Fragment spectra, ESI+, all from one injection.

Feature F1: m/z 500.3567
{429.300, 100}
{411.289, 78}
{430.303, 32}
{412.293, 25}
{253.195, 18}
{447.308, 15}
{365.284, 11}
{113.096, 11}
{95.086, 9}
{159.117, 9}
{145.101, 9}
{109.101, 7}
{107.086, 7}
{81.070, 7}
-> [M+NH4]+ of C27H46O7; a weak lead is CC(CCC(=O)C(O)C(O)CO)C1CCC2C3C(O)CC4CC(O)CCC4(C)C3CC(O)C12C or something close to it. Class: Steroids and steroid derivatives. Confidence 0.50. It comes off at 3.5 min.
Peak assignments: 81.070: C6H9+ | 95.086: C7H11+ | 107.086: C8H11+ | 109.101: C8H13+ | 113.096: C7H13O+ | 145.101: C11H13+ | 159.117: C12H15+ | 253.195: C19H25+ | 365.284: C26H37O+ | 411.289: C27H39O3+ (loss of H11NO4) | 429.300: C27H41O4+ (loss of H9NO3) | 447.308: C27H43O5+ (loss of 2 H2O + NH3)

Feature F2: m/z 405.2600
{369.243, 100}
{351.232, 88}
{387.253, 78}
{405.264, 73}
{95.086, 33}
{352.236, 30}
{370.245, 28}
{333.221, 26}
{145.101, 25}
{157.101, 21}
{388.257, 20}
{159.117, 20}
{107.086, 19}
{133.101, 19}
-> Low-mass fragments fit 159.117 C12H15+, 157.101 C12H13+, 145.101 C11H13+, 133.101 C10H13+, 107.086 C8H11+, 95.086 C7H11+. It comes off at 3.5 min.

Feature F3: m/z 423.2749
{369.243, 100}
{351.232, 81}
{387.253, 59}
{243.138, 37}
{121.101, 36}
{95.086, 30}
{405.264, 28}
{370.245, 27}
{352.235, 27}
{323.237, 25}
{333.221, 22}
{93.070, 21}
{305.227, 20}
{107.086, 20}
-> Likely formula C24H38O6 ([M+H]+, ion C24H39O6+). Class: Steroids and steroid derivatives. Confidence 0.85. It comes off at 3.5 min.
Chance of each structure for C24H38O6 [M+H]+: CC(CCC(=O)O)C1CCC2C3C(O)CC4CC(O)CCC4(C)C3C(=O)C(O)C12C: 0.16 | CC(CCC(=O)O)C1CCC2C3C(=O)C(O)C4CC(O)CCC4(C)C3CC(O)C12C: 0.13 | none of these: 0.71
Peak assignments: 93.070: C7H9+ | 95.086: C7H11+ | 107.086: C8H11+ | 121.101: C9H13+ | 305.227: C23H29+ | 323.237: C23H31O+ | 333.221: C24H29O+ (loss of H10O5) | 351.232: C24H31O2+ (loss of H8O4) | 369.243: C24H33O3+ (loss of 3 H2O) | 387.253: C24H35O4+ (loss of 2 H2O) | 405.264: C24H37O5+ (loss of H2O)

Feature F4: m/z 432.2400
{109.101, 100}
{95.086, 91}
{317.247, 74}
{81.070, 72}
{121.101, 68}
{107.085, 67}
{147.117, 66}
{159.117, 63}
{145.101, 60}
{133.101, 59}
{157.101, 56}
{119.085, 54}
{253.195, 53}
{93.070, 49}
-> Best ion formula, uncertain: C21H38NO6S+. Confidence 0.50. It comes off at 3.5 min.
Peak assignments: 81.070: C6H9+ | 93.070: C7H9+ | 95.086: C7H11+ | 107.085: C8H11+ | 109.101: C8H13+ | 119.085: C9H11+ | 121.101: C9H13+ | 133.101: C10H13+ | 145.101: C11H13+ | 147.117: C11H15+ | 157.101: C12H13+ | 159.117: C12H15+ | 253.195: C19H25+

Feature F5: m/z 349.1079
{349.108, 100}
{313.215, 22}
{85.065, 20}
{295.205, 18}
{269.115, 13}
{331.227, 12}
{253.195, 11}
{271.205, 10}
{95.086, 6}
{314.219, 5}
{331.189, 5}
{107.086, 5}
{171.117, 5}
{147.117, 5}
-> Likely formula C16H22O5S ([M+Na]+, ion C16H22NaO5S+). It comes off at 3.5 min.

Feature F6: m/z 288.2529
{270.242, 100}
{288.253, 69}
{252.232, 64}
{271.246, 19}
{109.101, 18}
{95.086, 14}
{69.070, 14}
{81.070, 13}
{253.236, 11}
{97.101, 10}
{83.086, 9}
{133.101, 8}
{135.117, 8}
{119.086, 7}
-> A weak lead: SPB 16:1;O3, C16H33NO3, [M+H]+. Confidence 0.51. It comes off at 3.5 min.
Peak assignments: 69.070: C5H9+ | 81.070: C6H9+ | 83.086: C6H11+ | 95.086: C7H11+ | 97.101: C7H13+ | 109.101: C8H13+ | 119.086: C9H11+ | 133.101: C10H13+ | 135.117: C10H15+ | 252.232: C16H30NO+ (loss of 2 H2O) | 270.242: C16H32NO2+ (loss of H2O) | 288.253: C16H34NO3+ precursor

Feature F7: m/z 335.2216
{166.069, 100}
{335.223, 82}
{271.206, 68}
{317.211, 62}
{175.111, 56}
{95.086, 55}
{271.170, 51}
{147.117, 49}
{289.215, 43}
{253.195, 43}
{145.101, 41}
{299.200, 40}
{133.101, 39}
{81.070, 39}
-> Ion formula C20H31O4+; adduct and structure open. Confidence 0.99. It comes off at 3.6 min.
Chance of each structure for C20H30O4 [M+H]+: CC1(C(=O)O)CCCC2(C)C3=CCC4CC3(CCC12)CC4(O)CO: 0.06 | CC1(C(=O)O)CCCC2(C)C3CCC4CC3(CCC12)CC4C(=O)O: 0.04 | none of these: 0.90
Peak assignments: 81.070: C6H9+ | 95.086: C7H11+ | 133.101: C10H13+ | 145.101: C11H13+ | 147.117: C11H15+ | 175.111: C12H15O+ | 253.195: C19H25+ (loss of CH6O4) | 271.170: C18H23O2+ (loss of C2H8O2) | 271.206: C19H27O+ (loss of CH2O2 + H2O) | 289.215: C19H29O2+ (loss of CH2O2) | 299.200: C20H27O2+ (loss of 2 H2O) | 317.211: C20H29O3+ (loss of H2O) | 335.223: C20H31O4+ precursor

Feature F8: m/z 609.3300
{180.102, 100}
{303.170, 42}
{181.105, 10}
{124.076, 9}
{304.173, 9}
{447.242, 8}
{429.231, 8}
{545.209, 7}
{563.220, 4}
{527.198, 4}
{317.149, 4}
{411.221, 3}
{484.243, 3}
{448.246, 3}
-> Likely formula C33H44N4O7 ([M+H]+, ion C33H45N4O7+). Class: Tetrapyrroles and derivatives. Confidence 0.86. It comes off at 3.6 min.
Chance of each structure for C33H44N4O7 [M+H]+: CCC1=C(C)C(Cc2[nH]c(Cc3[nH]c(CC4NC(=O)C(C)=C4CCO)c(C)c3CCC(=O)O)c(CCC(=O)O)c2C)NC1=O: 0.30 | CC=C1C(=O)NC(Cc2[nH]c(Cc3[nH]c(=CC4NC(=O)C(C)C4CC)c(=CO)c3CCC(=O)O)c(CCC(=O)O)c2C)C1C: 0.04 | CCC1C(=O)NC(Cc2[nH]c(Cc3[nH]c(C=C4NC(=O)C(C)C4CC)c(C)c3CCC(=O)O)c(CCC(=O)O)c2C)C1=CO: 0.04 | none of these: 0.62
Peak assignments: 124.076: C7H10NO+ | 180.102: C10H14NO2+ | 303.170: C17H23N2O3+

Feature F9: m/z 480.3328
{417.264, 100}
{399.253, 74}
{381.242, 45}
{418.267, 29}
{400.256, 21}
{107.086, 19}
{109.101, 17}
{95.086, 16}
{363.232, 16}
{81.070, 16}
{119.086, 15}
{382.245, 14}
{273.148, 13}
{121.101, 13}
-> Likely formula C27H42O6 ([M+NH4]+, ion C27H46NO6+). Confidence 0.82. It comes off at 3.6 min.
Peak assignments: 81.070: C6H9+ | 95.086: C7H11+ | 107.086: C8H11+ | 109.101: C8H13+ | 119.086: C9H11+ | 121.101: C9H13+ | 363.232: C25H31O2+ | 381.242: C25H33O3+ (loss of C2H13NO3) | 399.253: C25H35O4+ (loss of C2H11NO2) | 417.264: C25H37O5+ (loss of C2H9NO)

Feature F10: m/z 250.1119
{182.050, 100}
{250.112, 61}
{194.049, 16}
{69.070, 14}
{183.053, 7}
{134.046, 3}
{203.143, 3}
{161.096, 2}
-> [M+H]+ of C11H15N5S; best candidate, uncertain: N-(3-methylbut-2-enyl)-2-methylsulfanyl-7H-purin-6-amine, CSc1nc(NCC=C(C)C)c2[nH]cnc2n1. Confidence 0.62. It comes off at 3.6 min.
Chance of each structure for C11H15N5S [M+H]+: N-(3-methylbut-2-enyl)-2-methylsulfanyl-7H-purin-6-amine, CSc1nc(NCC=C(C)C)c2[nH]cnc2n1: 0.62 | none of these: 0.38
Peak assignments: 69.070: C5H9+ | 182.050: C6H8N5S+ (loss of C5H8) | 194.049: C7H8N5S+ (loss of C4H8) | 250.112: C11H16N5S+ precursor

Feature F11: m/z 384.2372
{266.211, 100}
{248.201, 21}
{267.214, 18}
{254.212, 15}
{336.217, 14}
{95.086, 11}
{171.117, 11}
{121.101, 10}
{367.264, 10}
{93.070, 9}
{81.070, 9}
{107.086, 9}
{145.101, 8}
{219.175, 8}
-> Best ion formula, uncertain: C20H34NO6+. Confidence 0.76. It comes off at 3.6 min.
Peak assignments: 81.070: C6H9+ | 93.070: C7H9+ | 95.086: C7H11+ | 107.086: C8H11+ | 121.101: C9H13+ | 145.101: C11H13+ | 171.117: C13H15+ | 219.175: C15H23O+ | 248.201: C16H26NO+ | 254.212: C15H28NO2+ | 266.211: C16H28NO2+ | 336.217: C19H30NO4+ (loss of CH4O2)

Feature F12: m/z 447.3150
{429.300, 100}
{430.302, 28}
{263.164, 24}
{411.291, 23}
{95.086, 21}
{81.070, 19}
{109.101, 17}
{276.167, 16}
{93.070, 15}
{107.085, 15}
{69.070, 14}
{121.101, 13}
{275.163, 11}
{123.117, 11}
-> Low-mass fragments fit 123.117 C9H15+, 121.101 C9H13+, 109.101 C8H13+, 107.085 C8H11+, 95.086 C7H11+, 93.070 C7H9+, 81.070 C6H9+, 69.070 C5H9+. It comes off at 3.6 min.

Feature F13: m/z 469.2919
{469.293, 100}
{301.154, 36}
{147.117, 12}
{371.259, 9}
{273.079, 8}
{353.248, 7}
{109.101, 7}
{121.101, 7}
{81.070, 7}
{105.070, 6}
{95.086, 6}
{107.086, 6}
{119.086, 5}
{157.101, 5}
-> Likely formula C27H42O5 ([M+Na]+, ion C27H42NaO5+). Confidence 0.92. It comes off at 3.6 min.
Peak assignments: 81.070: C6H9+ | 95.086: C7H11+ | 105.070: C8H9+ | 107.086: C8H11+ | 109.101: C8H13+ | 119.086: C9H11+ | 121.101: C9H13+ | 147.117: C11H15+ | 157.101: C12H13+ | 353.248: C24H33O2+ | 371.259: C24H35O3+ (loss of C3H7NaO2) | 469.293: C27H42NaO5+ precursor

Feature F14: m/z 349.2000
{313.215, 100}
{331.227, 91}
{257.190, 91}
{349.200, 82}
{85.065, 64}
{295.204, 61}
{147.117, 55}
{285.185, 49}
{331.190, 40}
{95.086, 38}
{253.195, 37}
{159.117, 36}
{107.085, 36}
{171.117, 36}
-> Best ion formula, uncertain: C20H29O5+. Confidence 0.78. It comes off at 3.6 min.
Peak assignments: 85.065: C5H9O+ | 95.086: C7H11+ | 107.085: C8H11+ | 147.117: C11H15+ | 159.117: C12H15+ | 171.117: C13H15+ | 253.195: C19H25+ (loss of CH4O5) | 257.190: C18H25O+ (loss of C2H4O4) | 285.185: C19H25O2+ (loss of CH2O2 + H2O) | 331.190: C20H27O4+ (loss of H2O) | 349.200: C20H29O5+ precursor

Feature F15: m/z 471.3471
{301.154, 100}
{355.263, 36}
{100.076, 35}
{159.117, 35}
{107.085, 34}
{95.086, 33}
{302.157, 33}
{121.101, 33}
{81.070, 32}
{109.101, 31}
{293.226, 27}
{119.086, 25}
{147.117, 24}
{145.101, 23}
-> Low-mass fragments fit 159.117 C12H15+, 147.117 C11H15+, 145.101 C11H13+, 121.101 C9H13+, 119.086 C9H11+, 109.101 C8H13+, 107.085 C8H11+, 95.086 C7H11+, 81.070 C6H9+. It comes off at 3.6 min.

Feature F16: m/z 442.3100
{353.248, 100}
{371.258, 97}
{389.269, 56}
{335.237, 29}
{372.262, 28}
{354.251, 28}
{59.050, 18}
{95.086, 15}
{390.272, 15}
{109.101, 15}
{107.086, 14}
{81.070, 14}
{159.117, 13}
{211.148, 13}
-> Low-mass fragments fit 159.117 C12H15+, 109.101 C8H13+, 107.086 C8H11+, 95.086 C7H11+, 81.070 C6H9+, 59.050 C3H7O+. It comes off at 3.7 min.

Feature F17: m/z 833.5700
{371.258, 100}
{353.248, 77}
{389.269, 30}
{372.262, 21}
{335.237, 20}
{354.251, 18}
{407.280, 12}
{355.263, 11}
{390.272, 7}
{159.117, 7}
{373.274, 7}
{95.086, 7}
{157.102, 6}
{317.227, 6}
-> Low-mass fragments fit 159.117 C12H15+, 157.102 C12H13+, 95.086 C7H11+. It comes off at 3.7 min.

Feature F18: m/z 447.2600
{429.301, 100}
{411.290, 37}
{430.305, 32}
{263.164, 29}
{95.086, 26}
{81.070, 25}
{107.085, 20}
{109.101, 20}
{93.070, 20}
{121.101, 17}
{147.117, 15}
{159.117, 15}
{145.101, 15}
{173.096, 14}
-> Best ion formula, uncertain: C23H35N4O5+. This spectrum alone may not be enough to confirm it. Confidence 0.53. It comes off at 3.7 min.
Peak assignments: 81.070: C6H9+ | 93.070: C7H9+ | 95.086: C7H11+ | 107.085: C8H11+ | 109.101: C8H13+ | 121.101: C9H13+ | 145.101: C11H13+ | 147.117: C11H15+ | 159.117: C12H15+ | 173.096: C12H13O+ | 263.164: C16H23O3+

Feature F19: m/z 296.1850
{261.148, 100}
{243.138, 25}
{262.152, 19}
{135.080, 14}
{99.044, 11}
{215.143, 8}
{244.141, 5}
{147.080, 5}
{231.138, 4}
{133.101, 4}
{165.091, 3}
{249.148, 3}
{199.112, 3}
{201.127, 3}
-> Best ion formula, uncertain: C16H26NO4+. Confidence 0.52. It comes off at 3.7 min.
Peak assignments: 99.044: C5H7O2+ | 135.080: C9H11O+ | 147.080: C10H11O+ | 215.143: C15H19O+ (loss of CH7NO3) | 243.138: C16H19O2+ (loss of 2 H2O + NH3) | 261.148: C16H21O3+ (loss of H2O + NH3)

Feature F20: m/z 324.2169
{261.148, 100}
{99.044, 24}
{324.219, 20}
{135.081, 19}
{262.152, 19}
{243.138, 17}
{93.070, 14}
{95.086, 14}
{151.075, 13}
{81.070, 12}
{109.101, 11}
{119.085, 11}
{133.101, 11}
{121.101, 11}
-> Likely formula C18H26O4 ([M+NH4]+, ion C18H30NO4+). Confidence 0.77. It comes off at 3.7 min.
Peak assignments: 81.070: C6H9+ | 93.070: C7H9+ | 95.086: C7H11+ | 99.044: C5H7O2+ | 109.101: C8H13+ | 119.085: C9H11+ | 121.101: C9H13+ | 133.101: C10H13+ | 135.081: C9H11O+ | 151.075: C9H11O2+ | 243.138: C16H19O2+ (loss of C2H11NO2) | 261.148: C16H21O3+ (loss of C2H9NO) | 324.219: C18H30NO4+ precursor

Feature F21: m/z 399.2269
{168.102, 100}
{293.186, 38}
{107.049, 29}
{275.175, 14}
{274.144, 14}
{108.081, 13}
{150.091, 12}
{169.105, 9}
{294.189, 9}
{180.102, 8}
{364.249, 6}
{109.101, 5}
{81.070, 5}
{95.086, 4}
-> Likely formula C23H30N2O4 ([M+H]+, ion C23H31N2O4+). Confidence 0.83. It comes off at 3.7 min.
Peak assignments: 81.070: C6H9+ | 95.086: C7H11+ | 107.049: C7H7O+ | 108.081: C7H10N+ | 109.101: C8H13+ | 150.091: C9H12NO+ | 168.102: C9H14NO2+ | 180.102: C10H14NO2+ | 274.144: C16H20NO3+ | 275.175: C16H23N2O2+ | 293.186: C16H25N2O3+

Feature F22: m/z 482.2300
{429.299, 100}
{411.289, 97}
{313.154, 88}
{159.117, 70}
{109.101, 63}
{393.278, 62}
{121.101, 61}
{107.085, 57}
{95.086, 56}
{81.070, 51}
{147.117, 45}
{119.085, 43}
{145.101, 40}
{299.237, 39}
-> Low-mass fragments fit 159.117 C12H15+, 147.117 C11H15+, 145.101 C11H13+, 121.101 C9H13+, 119.085 C9H11+, 109.101 C8H13+, 107.085 C8H11+, 95.086 C7H11+, 81.070 C6H9+. It comes off at 3.7 min.

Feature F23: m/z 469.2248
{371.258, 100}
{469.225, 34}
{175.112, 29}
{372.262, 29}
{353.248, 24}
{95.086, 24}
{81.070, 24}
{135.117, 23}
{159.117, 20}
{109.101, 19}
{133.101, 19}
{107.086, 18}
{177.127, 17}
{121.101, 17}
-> Best ion formula, uncertain: C24H37O7S+. Confidence 0.54. It comes off at 3.7 min.
Chance of each structure for C24H36O7S [M+H]+: CC(CCC(=O)O)C1CCC2C3C(=O)C=C4CC(OS(=O)(=O)O)CCC4(C)C3CCC12C (in silico): 0.10 | none of these: 0.90
Peak assignments: 81.070: C6H9+ | 95.086: C7H11+ | 107.086: C8H11+ | 109.101: C8H13+ | 121.101: C9H13+ | 133.101: C10H13+ | 135.117: C10H15+ | 159.117: C12H15+ | 175.112: C12H15O+ | 177.127: C12H17O+ | 371.258: C24H35O3+ (loss of H2O4S) | 469.225: C24H37O7S+ precursor

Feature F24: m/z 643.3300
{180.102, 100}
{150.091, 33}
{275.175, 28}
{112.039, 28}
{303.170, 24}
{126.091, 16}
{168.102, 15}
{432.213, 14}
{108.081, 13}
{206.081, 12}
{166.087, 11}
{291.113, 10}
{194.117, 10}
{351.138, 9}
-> Low-mass fragments fit 112.039 C5H6NO2+, 108.081 C7H10N+. It comes off at 3.7 min.

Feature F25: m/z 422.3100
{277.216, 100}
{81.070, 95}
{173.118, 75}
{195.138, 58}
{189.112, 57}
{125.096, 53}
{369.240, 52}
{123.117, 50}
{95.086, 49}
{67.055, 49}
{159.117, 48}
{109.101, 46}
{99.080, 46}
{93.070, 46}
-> Likely the lipid MG 18:1;O3 (C21H40O7, [M+NH4]+). Confidence 0.82. It comes off at 3.7 min.
Peak assignments: 67.055: C5H7+ | 81.070: C6H9+ | 93.070: C7H9+ | 95.086: C7H11+ | 99.080: C6H11O+ | 109.101: C8H13+ | 123.117: C9H15+ | 125.096: C8H13O+ | 159.117: C12H15+ | 173.118: C9H17O3+ | 189.112: C9H17O4+ | 195.138: C12H19O2+ | 277.216: C18H29O2+

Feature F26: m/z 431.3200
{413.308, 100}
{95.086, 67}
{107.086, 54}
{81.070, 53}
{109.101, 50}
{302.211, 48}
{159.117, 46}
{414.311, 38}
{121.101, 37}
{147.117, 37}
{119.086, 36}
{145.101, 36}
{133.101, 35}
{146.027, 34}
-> Precursor loses H2O to 413.308. Low-mass fragments fit 159.117 C12H15+, 147.117 C11H15+, 145.101 C11H13+, 133.101 C10H13+, 121.101 C9H13+, 119.086 C9H11+, 109.101 C8H13+, 107.086 C8H11+, 95.086 C7H11+, 81.070 C6H9+. It comes off at 3.7 min.

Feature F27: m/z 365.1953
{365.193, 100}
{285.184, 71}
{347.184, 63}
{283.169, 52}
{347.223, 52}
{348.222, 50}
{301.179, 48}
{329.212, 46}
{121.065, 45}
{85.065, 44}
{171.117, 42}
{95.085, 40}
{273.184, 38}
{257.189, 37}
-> Precursor loses H2O to 347.184, CH2O2 + H2O to 301.179. Formula candidates: C20H29O6+ (score 0.87, explains 84%). If right, neutral C20H28O6, [M+H]+. Under C20H29O6+: peaks explained: 347.184 C20H27O5+, 301.179 C19H25O3+, 285.184 C19H25O2+, 283.169 C19H23O2+, 273.184 C18H25O2+, 257.189 C18H25O+, 171.117 C13H15+, 121.065 C8H9O+, 95.085 C7H11+, 85.065 C5H9O+. It comes off at 3.7 min.

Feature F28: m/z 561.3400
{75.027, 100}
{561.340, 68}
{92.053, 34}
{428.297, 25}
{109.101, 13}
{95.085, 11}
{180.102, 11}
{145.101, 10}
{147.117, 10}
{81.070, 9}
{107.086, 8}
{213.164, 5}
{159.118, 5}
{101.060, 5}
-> Best ion formula, uncertain: C30H50NaO8+. A better scan would help confirm this. Much of the strong signal is not assigned to this ion. It comes off at 3.7 min.

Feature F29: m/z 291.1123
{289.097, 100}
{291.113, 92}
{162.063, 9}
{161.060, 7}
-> Formula candidates: C10H19N4O4S+ (score 0.09, explains 82%). It comes off at 3.7 min.

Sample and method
Organism: Rattus norvegicus
Instrument: Q Exactive
Material: feces
Data set: ONR RatStudy
Repository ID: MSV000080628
